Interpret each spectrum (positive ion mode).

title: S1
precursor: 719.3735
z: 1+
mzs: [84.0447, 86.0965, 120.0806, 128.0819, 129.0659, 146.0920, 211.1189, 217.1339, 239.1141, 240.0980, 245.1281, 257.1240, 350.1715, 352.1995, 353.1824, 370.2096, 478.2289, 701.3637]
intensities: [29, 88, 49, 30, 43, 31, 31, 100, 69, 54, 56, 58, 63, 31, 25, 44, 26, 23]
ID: Neutral losses: H2O to 701.3637. By mass alone: 146.0920 C5H12N3O2+, 129.0659 C5H9N2O2+, 120.0806 C8H10N+, 86.0965 C5H12N+, 84.0447 C4H6NO+. Retention time: 2.5 min.

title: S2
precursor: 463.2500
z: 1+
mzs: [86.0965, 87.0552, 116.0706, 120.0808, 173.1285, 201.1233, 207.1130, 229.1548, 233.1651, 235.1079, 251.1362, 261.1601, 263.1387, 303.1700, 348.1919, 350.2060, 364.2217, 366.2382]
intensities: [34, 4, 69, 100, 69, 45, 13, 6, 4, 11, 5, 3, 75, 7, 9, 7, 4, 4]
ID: By mass alone: 120.0808 C8H10N+, 116.0706 C5H10NO2+, 86.0965 C5H12N+. Retention time: 2.7 min.

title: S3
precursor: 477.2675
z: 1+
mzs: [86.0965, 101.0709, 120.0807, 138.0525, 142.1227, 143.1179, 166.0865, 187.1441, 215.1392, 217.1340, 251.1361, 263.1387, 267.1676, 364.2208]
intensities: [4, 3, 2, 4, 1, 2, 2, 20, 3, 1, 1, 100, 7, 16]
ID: Ion C24H37N4O6+, likely [M+H]+ of C24H36N4O6; structure open. Estimated probability 0.89. Retention time: 2.8 min.
Possible structures for C24H36N4O6 [M+H]+ (probability): CCC(C)C(NC(=O)C(N)C(C)O)C(=O)N1CCCC1C(=O)NC(Cc1ccccc1)C(=O)O (in silico), p=12%; CC(C)CC(NC(=O)C(N)C(C)O)C(=O)N1CCCC1C(=O)NC(Cc1ccccc1)C(=O)O (in silico), p=7%; not listed, p=81%
Peaks: m/z 86.0965 C5H12N+; m/z 187.1441 C9H19N2O2+; m/z 263.1387 C14H19N2O3+

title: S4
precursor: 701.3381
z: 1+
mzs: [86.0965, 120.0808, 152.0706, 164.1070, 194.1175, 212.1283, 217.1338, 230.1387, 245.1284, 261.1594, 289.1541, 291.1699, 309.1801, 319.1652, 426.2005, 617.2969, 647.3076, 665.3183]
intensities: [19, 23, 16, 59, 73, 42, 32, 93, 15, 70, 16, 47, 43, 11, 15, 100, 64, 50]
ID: Neutral losses: 2 H2O to 665.3183, 3 H2O to 647.3076. Candidate ion formulas, none certain: C41H47F2N2O6+ 0.83; C35H49N4O11+ 0.15. Top candidate: [M+H]+ of C41H46F2N2O6. Assuming C41H47F2N2O6+: main product ions: 665.3183 C41H43F2N2O4+, 647.3076 C41H41F2N2O3+, 617.2969 C40H39F2N2O2+, 309.1801 C16H25N2O4+, 291.1699 C16H23N2O3+, 289.1541 C16H21N2O3+, 261.1594 C15H21N2O2+, 230.1387 C11H20NO4+, 194.1175 C11H16NO2+, 164.1070 C10H14NO+, 152.0706 C8H10NO2+, 120.0808 C8H10N+, 86.0965 C5H12N+. Retention time: 2.7 min.

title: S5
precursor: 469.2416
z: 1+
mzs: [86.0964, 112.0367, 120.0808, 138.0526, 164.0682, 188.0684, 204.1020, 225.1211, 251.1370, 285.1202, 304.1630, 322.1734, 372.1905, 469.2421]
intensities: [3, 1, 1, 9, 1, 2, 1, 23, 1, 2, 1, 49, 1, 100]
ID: Ion C23H34N4NaO5+, likely [M+Na]+ of C23H34N4O5; structure open. Class: Polypeptides. Estimated probability 0.82. Retention time: 2.8 min.
Peaks: m/z 86.0964 C5H12N+; m/z 138.0526 C5H9NNaO2+; m/z 188.0684 C9H11NNaO2+; m/z 225.1211 C9H18N2NaO3+; m/z 322.1734 C14H25N3NaO4+; m/z 469.2421 C23H34N4NaO5+ (precursor)

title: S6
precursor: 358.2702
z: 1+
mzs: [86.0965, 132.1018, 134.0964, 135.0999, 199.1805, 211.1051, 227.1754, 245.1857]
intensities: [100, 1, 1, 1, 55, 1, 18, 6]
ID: Ion C18H36N3O4+, likely [M+H]+ of C18H35N3O4; structure open. Estimated probability 0.99. Retention time: 2.6 min.
Possible structures for C18H35N3O4 [M+H]+ (probability): Leu-leu-leu, CC(C)CC(N)C(=O)NC(CC(C)C)C(=O)NC(CC(C)C)C(=O)O, p=15%; Ile-Ile-Ile, CCC(C)C(N)C(=O)NC(C(=O)NC(C(=O)O)C(C)CC)C(C)CC, p=4%; not listed, p=81%
Peaks: m/z 86.0965 C5H12N+; m/z 199.1805 C11H23N2O+; m/z 227.1754 C12H23N2O2+; m/z 245.1857 C12H25N2O3+

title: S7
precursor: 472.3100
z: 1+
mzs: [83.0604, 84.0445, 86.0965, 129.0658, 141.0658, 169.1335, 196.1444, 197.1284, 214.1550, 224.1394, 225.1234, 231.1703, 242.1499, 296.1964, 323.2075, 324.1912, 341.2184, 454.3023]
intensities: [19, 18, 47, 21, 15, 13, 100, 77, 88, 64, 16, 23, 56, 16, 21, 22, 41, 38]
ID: Ion C22H42N5O6+, likely [M+H]+ of C22H41N5O6; structure open. Class: Carboxylic acids and derivatives. Estimated probability 0.86. Retention time: 2.6 min.
Peaks: m/z 83.0604 C4H7N2+; m/z 84.0445 C4H6NO+; m/z 86.0965 C5H12N+; m/z 129.0658 C5H9N2O2+; m/z 141.0658 C6H9N2O2+; m/z 169.1335 C9H17N2O+; m/z 196.1444 C10H18N3O+; m/z 197.1284 C10H17N2O2+; m/z 214.1550 C10H20N3O2+; m/z 224.1394 C11H18N3O2+; m/z 225.1234 C11H17N2O3+; m/z 231.1703 C11H23N2O3+; m/z 242.1499 C11H20N3O3+; m/z 296.1964 C15H26N3O3+; m/z 323.2075 C16H27N4O3+; m/z 324.1912 C16H26N3O4+; m/z 341.2184 C16H29N4O4+; m/z 454.3023 C22H40N5O5+

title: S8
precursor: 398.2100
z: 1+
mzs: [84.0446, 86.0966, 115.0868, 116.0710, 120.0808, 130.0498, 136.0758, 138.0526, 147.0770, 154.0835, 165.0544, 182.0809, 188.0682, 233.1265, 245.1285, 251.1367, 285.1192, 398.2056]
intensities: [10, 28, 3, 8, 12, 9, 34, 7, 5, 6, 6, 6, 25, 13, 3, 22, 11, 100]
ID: By mass alone: 136.0758 C8H10NO+, 130.0498 C5H8NO3+, 120.0808 C8H10N+, 116.0710 C5H10NO2+, 115.0868 C5H11N2O+, 86.0966 C5H12N+, 84.0446 C4H6NO+. Retention time: 2.7 min.

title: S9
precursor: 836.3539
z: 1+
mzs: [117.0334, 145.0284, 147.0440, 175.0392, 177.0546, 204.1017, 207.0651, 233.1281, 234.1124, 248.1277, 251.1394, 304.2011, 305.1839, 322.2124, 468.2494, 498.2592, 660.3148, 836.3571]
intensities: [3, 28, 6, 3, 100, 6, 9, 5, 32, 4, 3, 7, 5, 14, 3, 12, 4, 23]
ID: Ion C43H54N3O14+, likely [M+H]+ of C43H53N3O14; structure open. Estimated probability 0.80. Retention time: 2.8 min.
Peaks: m/z 145.0284 C9H5O2+; m/z 147.0440 C9H7O2+; m/z 177.0546 C10H9O3+; m/z 204.1017 C12H14NO2+; m/z 207.0651 C11H11O4+; m/z 233.1281 C13H17N2O2+; m/z 234.1124 C13H16NO3+; m/z 304.2011 C17H26N3O2+; m/z 322.2124 C17H28N3O3+; m/z 498.2592 C27H36N3O6+; m/z 836.3571 C43H54N3O14+ (precursor)

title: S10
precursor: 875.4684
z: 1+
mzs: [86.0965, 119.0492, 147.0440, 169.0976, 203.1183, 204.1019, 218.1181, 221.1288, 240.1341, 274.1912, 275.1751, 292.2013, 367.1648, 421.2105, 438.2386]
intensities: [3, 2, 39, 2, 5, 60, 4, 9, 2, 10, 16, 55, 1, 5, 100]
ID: Tentative composition C50H63N6O8+. Estimated probability 0.67. Retention time: 2.6 min.
Peaks: m/z 147.0440 C9H7O2+; m/z 203.1183 C12H15N2O+; m/z 204.1019 C12H14NO2+; m/z 221.1288 C12H17N2O2+; m/z 274.1912 C16H24N3O+; m/z 275.1751 C16H23N2O2+; m/z 292.2013 C16H26N3O2+; m/z 438.2386 C25H32N3O4+

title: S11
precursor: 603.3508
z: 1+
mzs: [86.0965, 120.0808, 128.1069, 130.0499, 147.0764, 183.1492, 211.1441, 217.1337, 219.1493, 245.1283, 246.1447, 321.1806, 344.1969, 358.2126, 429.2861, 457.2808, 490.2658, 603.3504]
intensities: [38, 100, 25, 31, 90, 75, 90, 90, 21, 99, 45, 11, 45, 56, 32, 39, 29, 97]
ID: Ion C30H47N6O7+, likely [M+H]+ of C30H46N6O7; structure open. Class: Polypeptides. This scan alone may not settle the call. Estimated probability 0.89. Retention time: 2.6 min.
Peaks: m/z 86.0965 C5H12N+; m/z 120.0808 C8H10N+; m/z 128.1069 C7H14NO+; m/z 130.0499 C5H8NO3+; m/z 147.0764 C5H11N2O3+; m/z 183.1492 C10H19N2O+; m/z 211.1441 C11H19N2O2+; m/z 217.1337 C13H17N2O+; m/z 219.1493 C13H19N2O+; m/z 245.1283 C14H17N2O2+; m/z 246.1447 C10H20N3O4+; m/z 344.1969 C19H26N3O3+; m/z 358.2126 C20H28N3O3+; m/z 457.2808 C25H37N4O4+; m/z 490.2658 C24H36N5O6+; m/z 603.3504 C30H47N6O7+ (precursor)

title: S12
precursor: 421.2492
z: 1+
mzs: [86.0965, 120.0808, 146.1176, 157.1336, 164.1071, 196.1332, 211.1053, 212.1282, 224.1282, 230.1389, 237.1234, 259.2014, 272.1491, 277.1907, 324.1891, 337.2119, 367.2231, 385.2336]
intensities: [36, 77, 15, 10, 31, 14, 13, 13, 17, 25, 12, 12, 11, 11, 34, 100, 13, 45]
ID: By mass alone: 164.1071 C10H14NO+, 157.1336 C8H17N2O+, 146.1176 C7H16NO2+, 120.0808 C8H10N+, 86.0965 C5H12N+. Retention time: 2.6 min.

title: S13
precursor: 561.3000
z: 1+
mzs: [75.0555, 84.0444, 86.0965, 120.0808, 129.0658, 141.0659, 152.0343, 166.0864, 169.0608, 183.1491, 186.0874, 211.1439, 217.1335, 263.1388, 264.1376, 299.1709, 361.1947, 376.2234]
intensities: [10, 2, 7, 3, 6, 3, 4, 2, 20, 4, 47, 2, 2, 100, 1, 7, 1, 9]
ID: Ion C27H41N6O7+, likely [M+H]+ of C27H40N6O7; structure open. Estimated probability 0.81. Retention time: 2.7 min.
Peaks: m/z 75.0555 C2H7N2O+; m/z 86.0965 C5H12N+; m/z 129.0658 C5H9N2O2+; m/z 169.0608 C7H9N2O3+; m/z 186.0874 C7H12N3O3+; m/z 263.1388 C14H19N2O3+; m/z 299.1709 C13H23N4O4+; m/z 376.2234 C20H30N3O4+

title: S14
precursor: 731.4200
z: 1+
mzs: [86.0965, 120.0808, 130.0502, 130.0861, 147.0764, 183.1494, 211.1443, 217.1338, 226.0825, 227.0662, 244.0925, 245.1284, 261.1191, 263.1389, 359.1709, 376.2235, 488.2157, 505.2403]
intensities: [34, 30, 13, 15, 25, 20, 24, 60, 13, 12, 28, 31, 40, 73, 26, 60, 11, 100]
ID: By mass alone: 147.0764 C5H11N2O3+, 130.0502 C5H8NO3+, 120.0808 C8H10N+, 86.0965 C5H12N+. Retention time: 2.7 min.

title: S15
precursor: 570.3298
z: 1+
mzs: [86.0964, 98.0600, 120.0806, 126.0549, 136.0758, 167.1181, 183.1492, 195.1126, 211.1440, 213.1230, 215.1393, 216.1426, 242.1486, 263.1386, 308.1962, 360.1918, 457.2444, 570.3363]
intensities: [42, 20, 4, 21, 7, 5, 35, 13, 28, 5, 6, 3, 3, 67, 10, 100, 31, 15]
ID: Ion C30H44N5O6+, likely [M+H]+ of C30H43N5O6; structure open. Class: Polypeptides. Estimated probability 0.89. Retention time: 2.8 min.
Possible structures for C30H43N5O6 [M+H]+ (probability): CC(C)CC(N)C(=O)N1CCCC1C(=O)N1CCCC1C(=O)N1CCCC1C(=O)NC(Cc1ccccc1)C(=O)O, p=30%; CCC(C)C(N)C(=O)N1CCCC1C(=O)N1CCCC1C(=O)N1CCCC1C(=O)NC(Cc1ccccc1)C(=O)O (in silico), p=7%; not listed, p=63%
Peaks: m/z 86.0964 C5H12N+; m/z 98.0600 C5H8NO+; m/z 120.0806 C8H10N+; m/z 126.0549 C6H8NO2+; m/z 136.0758 C8H10NO+; m/z 167.1181 C9H15N2O+; m/z 183.1492 C10H19N2O+; m/z 195.1126 C10H15N2O2+; m/z 211.1440 C11H19N2O2+; m/z 213.1230 C10H17N2O3+; m/z 215.1393 C10H19N2O3+; m/z 263.1386 C14H19N2O3+; m/z 308.1962 C16H26N3O3+; m/z 360.1918 C19H26N3O4+; m/z 457.2444 C24H33N4O5+

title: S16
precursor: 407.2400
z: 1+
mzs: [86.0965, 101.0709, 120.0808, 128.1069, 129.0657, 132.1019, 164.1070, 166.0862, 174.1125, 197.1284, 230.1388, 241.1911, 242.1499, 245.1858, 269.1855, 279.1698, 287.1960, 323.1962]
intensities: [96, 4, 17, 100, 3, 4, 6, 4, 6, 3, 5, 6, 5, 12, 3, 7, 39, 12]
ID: By mass alone: 164.1070 C10H14NO+, 120.0808 C8H10N+, 86.0965 C5H12N+. Retention time: 2.6 min.

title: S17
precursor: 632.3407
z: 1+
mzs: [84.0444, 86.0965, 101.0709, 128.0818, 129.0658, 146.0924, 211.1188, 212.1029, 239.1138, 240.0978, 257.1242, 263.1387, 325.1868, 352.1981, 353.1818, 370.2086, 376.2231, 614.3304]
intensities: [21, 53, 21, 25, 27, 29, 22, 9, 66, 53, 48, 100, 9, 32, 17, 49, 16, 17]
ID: Ion C30H46N7O8+, likely [M+H]+ of C30H45N7O8; structure open. Class: Polypeptides. Estimated probability 0.83. Retention time: 2.7 min.
Peaks: m/z 84.0444 C4H6NO+; m/z 86.0965 C5H12N+; m/z 101.0709 C4H9N2O+; m/z 128.0818 C5H10N3O+; m/z 129.0658 C5H9N2O2+; m/z 146.0924 C5H12N3O2+; m/z 212.1029 C9H14N3O3+; m/z 240.0978 C10H14N3O4+; m/z 263.1387 C14H19N2O3+; m/z 353.1818 C16H25N4O5+; m/z 370.2086 C16H28N5O5+; m/z 614.3304 C30H44N7O7+

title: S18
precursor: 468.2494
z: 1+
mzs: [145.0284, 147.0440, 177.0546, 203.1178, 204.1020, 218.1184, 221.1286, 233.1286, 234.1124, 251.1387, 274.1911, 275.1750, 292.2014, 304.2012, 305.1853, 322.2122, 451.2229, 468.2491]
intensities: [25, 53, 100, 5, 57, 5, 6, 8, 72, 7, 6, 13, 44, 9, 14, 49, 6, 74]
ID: Tentatively COc1cc(C=CC(=O)NCCCNCCCCNC(=O)C=Cc2ccc(O)cc2)ccc1O or a related isomer (C26H33N3O5, [M+H]+). Estimated probability 0.52. Retention time: 2.6 min.
Possible structures for C26H33N3O5 [M+H]+ (probability): COc1cc(C=CC(=O)N(CCCCN)CCCNC(=O)C=Cc2ccc(O)cc2)ccc1O, p=18%; COc1cc(C=CC(=O)NCCCN(CCCCN)C(=O)C=Cc2ccc(O)cc2)ccc1O, p=10%; COc1cc(C=CC(=O)NCCCCNCCCNC(=O)C=Cc2ccc(O)cc2)ccc1O, p=4%; COc1cc(C=CC(=O)NCCCNCCCCNC(=O)C=Cc2ccc(O)cc2)ccc1O, p=4%; not listed, p=64%
Peaks: m/z 145.0284 C9H5O2+; m/z 147.0440 C9H7O2+; m/z 177.0546 C10H9O3+; m/z 203.1178 C12H15N2O+; m/z 204.1020 C12H14NO2+; m/z 218.1184 C13H16NO2+; m/z 221.1286 C12H17N2O2+; m/z 233.1286 C13H17N2O2+; m/z 234.1124 C13H16NO3+; m/z 251.1387 C13H19N2O3+; m/z 274.1911 C16H24N3O+; m/z 275.1750 C16H23N2O2+; m/z 292.2014 C16H26N3O2+; m/z 304.2012 C17H26N3O2+; m/z 305.1853 C17H25N2O3+; m/z 322.2122 C17H28N3O3+; m/z 451.2229 C26H31N2O5+; m/z 468.2491 C26H34N3O5+ (precursor)

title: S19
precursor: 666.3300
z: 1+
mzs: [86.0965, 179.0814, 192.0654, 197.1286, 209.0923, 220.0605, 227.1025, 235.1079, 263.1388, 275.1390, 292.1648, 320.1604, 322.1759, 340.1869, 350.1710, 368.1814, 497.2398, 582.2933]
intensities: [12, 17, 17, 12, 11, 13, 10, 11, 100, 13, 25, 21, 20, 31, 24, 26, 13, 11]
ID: Tentative composition C31H48N5O11+. This scan alone may not settle the call. Estimated probability 0.59. Retention time: 2.7 min.
Peaks: m/z 86.0965 C5H12N+; m/z 179.0814 C9H11N2O2+; m/z 192.0654 C10H10NO3+; m/z 197.1286 C10H17N2O2+; m/z 209.0923 C10H13N2O3+; m/z 220.0605 C11H10NO4+; m/z 227.1025 C10H15N2O4+; m/z 235.1079 C12H15N2O3+; m/z 263.1388 C14H19N2O3+; m/z 275.1390 C15H19N2O3+; m/z 292.1648 C15H22N3O3+; m/z 320.1604 C16H22N3O4+; m/z 322.1759 C16H24N3O4+; m/z 340.1869 C16H26N3O5+; m/z 350.1710 C17H24N3O5+; m/z 368.1814 C17H26N3O6+; m/z 497.2398 C25H37O10+

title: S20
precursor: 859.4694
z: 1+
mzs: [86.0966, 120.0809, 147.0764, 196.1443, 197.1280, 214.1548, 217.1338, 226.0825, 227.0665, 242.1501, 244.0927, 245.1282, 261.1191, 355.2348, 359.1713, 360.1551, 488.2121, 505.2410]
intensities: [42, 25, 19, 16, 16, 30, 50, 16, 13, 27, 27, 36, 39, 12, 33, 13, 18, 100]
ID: Ion C40H63N10O11+, likely [M+H]+ of C40H62N10O11; structure open. Estimated probability 0.84. Retention time: 2.8 min.
Peaks: m/z 86.0966 C5H12N+; m/z 120.0809 C8H10N+; m/z 147.0764 C5H11N2O3+; m/z 196.1443 C10H18N3O+; m/z 197.1280 C10H17N2O2+; m/z 214.1548 C10H20N3O2+; m/z 217.1338 C13H17N2O+; m/z 242.1501 C11H20N3O3+; m/z 244.0927 C9H14N3O5+; m/z 245.1282 C14H17N2O2+; m/z 261.1191 C9H17N4O5+

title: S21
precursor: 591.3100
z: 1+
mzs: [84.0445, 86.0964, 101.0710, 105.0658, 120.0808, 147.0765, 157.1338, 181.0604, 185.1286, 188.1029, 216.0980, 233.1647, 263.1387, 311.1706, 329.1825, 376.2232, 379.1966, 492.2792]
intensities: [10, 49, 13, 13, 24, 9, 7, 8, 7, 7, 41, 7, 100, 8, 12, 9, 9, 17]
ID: Ion C28H43N6O8+, likely [M+H]+ of C28H42N6O8; structure open. This scan alone may not settle the call. Estimated probability 0.81. Retention time: 2.7 min.
Peaks: m/z 84.0445 C4H6NO+; m/z 86.0964 C5H12N+; m/z 101.0710 C4H9N2O+; m/z 105.0658 C3H9N2O2+; m/z 120.0808 C8H10N+; m/z 147.0765 C5H11N2O3+; m/z 157.1338 C8H17N2O+; m/z 181.0604 C8H9N2O3+; m/z 185.1286 C9H17N2O2+; m/z 188.1029 C7H14N3O3+; m/z 216.0980 C8H14N3O4+; m/z 233.1647 C14H21N2O+; m/z 263.1387 C14H19N2O3+; m/z 329.1825 C14H25N4O5+; m/z 376.2232 C20H30N3O4+; m/z 379.1966 C18H27N4O5+; m/z 492.2792 C24H38N5O6+

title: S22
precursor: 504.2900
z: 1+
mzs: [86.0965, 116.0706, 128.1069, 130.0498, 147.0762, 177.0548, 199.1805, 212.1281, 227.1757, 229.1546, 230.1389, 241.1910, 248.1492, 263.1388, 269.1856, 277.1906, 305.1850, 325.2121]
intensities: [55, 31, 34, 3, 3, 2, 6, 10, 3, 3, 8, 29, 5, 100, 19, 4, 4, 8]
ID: Ion C23H42N3O9+, likely [M+H]+ of C23H41N3O9; structure open. Estimated probability 0.79. Retention time: 2.8 min.
Peaks: m/z 86.0965 C5H12N+; m/z 116.0706 C5H10NO2+; m/z 128.1069 C7H14NO+; m/z 199.1805 C11H23N2O+; m/z 212.1281 C11H18NO3+; m/z 230.1389 C11H20NO4+; m/z 241.1910 C13H25N2O2+; m/z 248.1492 C11H22NO5+; m/z 263.1388 C14H19N2O3+; m/z 269.1856 C14H25N2O3+; m/z 277.1906 C16H25N2O2+; m/z 325.2121 C17H29N2O4+

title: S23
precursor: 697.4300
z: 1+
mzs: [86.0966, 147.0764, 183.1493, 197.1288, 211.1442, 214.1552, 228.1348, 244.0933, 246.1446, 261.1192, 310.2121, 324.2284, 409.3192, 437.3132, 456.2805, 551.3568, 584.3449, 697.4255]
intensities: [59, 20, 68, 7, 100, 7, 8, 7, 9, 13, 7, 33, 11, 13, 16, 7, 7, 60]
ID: By mass alone: 147.0764 C5H11N2O3+, 86.0966 C5H12N+. Retention time: 2.5 min.

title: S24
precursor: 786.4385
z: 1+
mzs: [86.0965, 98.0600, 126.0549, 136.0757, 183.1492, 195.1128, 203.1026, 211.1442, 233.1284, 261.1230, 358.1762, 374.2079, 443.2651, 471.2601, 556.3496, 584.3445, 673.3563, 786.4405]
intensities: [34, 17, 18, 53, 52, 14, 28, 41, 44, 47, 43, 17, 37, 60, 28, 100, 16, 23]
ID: Tentative composition C39H60N7O10+. Estimated probability 0.58. Retention time: 2.6 min.
Peaks: m/z 86.0965 C5H12N+; m/z 98.0600 C5H8NO+; m/z 126.0549 C6H8NO2+; m/z 136.0757 C8H10NO+; m/z 183.1492 C10H19N2O+; m/z 195.1128 C10H15N2O2+; m/z 203.1026 C8H15N2O4+; m/z 211.1442 C11H19N2O2+; m/z 233.1284 C13H17N2O2+; m/z 261.1230 C14H17N2O3+; m/z 786.4405 C39H60N7O10+ (precursor)

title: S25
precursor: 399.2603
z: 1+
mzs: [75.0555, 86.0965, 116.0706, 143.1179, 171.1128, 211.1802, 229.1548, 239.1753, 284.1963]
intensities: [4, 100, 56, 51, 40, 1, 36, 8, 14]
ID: Tentatively Ile-Gly-Leu-Pro, CCC(C)C(N)C(=O)NCC(=O)NC(CC(C)C)C(=O)N1CCCC1C(=O)O or a related isomer (C19H34N4O5, [M+H]+). Estimated probability 0.52. Retention time: 2.6 min.
Peaks: m/z 75.0555 C2H7N2O+; m/z 86.0965 C5H12N+; m/z 116.0706 C5H10NO2+; m/z 143.1179 C7H15N2O+; m/z 171.1128 C8H15N2O2+; m/z 229.1548 C11H21N2O3+; m/z 239.1753 C13H23N2O2+; m/z 284.1963 C14H26N3O3+

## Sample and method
Organism or sample type: Zea mays
Mass spectrometer: Q-Exactive
Preparation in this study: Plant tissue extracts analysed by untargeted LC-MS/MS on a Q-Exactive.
Time: time point T2
Treatment: uninoculated control
Material: seed
Project: Corn Time Laps II
Keywords: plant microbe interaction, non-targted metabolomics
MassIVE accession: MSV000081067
